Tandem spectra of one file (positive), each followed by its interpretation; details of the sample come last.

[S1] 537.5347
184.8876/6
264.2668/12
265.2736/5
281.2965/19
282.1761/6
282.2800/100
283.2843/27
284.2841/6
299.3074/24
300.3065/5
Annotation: Best ion formula, uncertain: C34H69N2O2+. The call may need more than this one scan. Confidence 0.70. RT = 13.4 min.
Possible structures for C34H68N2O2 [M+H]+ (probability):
N-[2-(hexadecanoylamino)ethyl]hexadecanamide, CCCCCCCCCCCCCCCC(=O)NCCNC(=O)CCCCCCCCCCCCCCC, p=42%
something else, p=58%
Peak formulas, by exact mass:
299.3074: C18H39N2O+
282.2800: C18H36NO+
281.2965: C18H37N2+
264.2668: C18H34N+

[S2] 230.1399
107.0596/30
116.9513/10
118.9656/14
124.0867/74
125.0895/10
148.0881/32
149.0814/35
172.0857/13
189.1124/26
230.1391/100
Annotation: The ion is C12H16N5+. Likely class: Diazines. This scan alone may not settle the call. Confidence 0.98. RT = 16.4 min.
Peak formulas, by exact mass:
230.1391: precursor
189.1124: C10H13N4+ (C2H3N lost)
172.0857: C10H10N3+ (C2H6N2 lost)
149.0814: C7H9N4+ (C5H7N lost)
148.0881: C8H10N3+ (C4H6N2 lost)
124.0867: C6H10N3+
107.0596: C6H7N2+

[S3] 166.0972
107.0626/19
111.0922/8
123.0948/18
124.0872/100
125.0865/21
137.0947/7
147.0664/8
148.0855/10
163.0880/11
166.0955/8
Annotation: Ion C8H12N3O+, likely [M+H]+ of C8H11N3O; structure open. This scan alone may not settle the call. Confidence 0.81. RT = 13.4 min.
Peak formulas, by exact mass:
166.0955: precursor
124.0872: C6H10N3+ (C2H2O lost)
111.0922: C6H11N2+ (C2HNO lost)

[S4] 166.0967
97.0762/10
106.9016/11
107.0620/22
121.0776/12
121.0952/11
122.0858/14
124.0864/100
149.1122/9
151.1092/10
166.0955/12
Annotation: Ion C8H12N3O+, likely [M+H]+ of C8H11N3O; structure open. This scan alone may not settle the call. Confidence 0.79. RT = 16.1 min.
Peak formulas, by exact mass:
166.0955: precursor
124.0864: C6H10N3+ (C2H2O lost)
97.0762: C5H9N2+ (C3H3NO lost)

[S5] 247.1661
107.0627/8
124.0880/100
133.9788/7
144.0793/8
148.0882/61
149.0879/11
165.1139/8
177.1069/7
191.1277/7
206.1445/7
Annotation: The ion is C12H19N6+. This scan alone may not settle the call. Confidence 0.95. RT = 14.3 min.
Peak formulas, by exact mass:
191.1277: C10H15N4+ (C2H4N2 lost)
165.1139: C8H13N4+ (C4H6N2 lost)
148.0882: C8H10N3+ (C4H9N3 lost)
124.0880: C6H10N3+

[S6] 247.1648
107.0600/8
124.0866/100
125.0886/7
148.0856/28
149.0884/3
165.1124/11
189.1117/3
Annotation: Best ion formula, uncertain: C12H19N6+. Confidence 0.74. RT = 16.4 min.
Peak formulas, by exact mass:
165.1124: C8H13N4+ (C4H6N2 lost)
148.0856: C8H10N3+ (C4H9N3 lost)
124.0866: C6H10N3+
107.0600: C6H7N2+

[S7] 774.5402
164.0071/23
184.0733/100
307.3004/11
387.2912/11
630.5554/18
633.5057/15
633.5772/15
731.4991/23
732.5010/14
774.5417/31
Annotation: The ion is C43H78NNaO7P+. Likely class: Glycerophospholipids. Another ion of the same compound would help confirm this. Confidence 0.94. RT = 13.3 min.
Peak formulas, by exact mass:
774.5417: precursor
731.4991: C41H73NaO7P+ (C2H5N lost)
387.2912: C25H39O3+
307.3004: C21H39O+
164.0071: C2H8NNaO4P+

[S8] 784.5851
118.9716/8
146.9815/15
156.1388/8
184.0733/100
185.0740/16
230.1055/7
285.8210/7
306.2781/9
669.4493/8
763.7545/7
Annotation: Probably PC 36:3, C44H82NO8P, as [M+H]+. Confidence 0.83. RT = 13.3 min.
Peak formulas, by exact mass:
669.4493: C37H66O8P+
306.2781: C20H36NO+
156.1388: C9H18NO+

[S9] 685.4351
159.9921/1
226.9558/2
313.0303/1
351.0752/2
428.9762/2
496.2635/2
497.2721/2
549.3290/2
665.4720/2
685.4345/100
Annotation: The ion is C42H63NaO4P+. Another ion of the same compound would help confirm this. RT = 14.1 min

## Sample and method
Organism or sample type: Homo sapiens
Instrument: maXis
Material: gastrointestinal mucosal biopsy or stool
Method: organic extract, maXis
Study: Human dataset
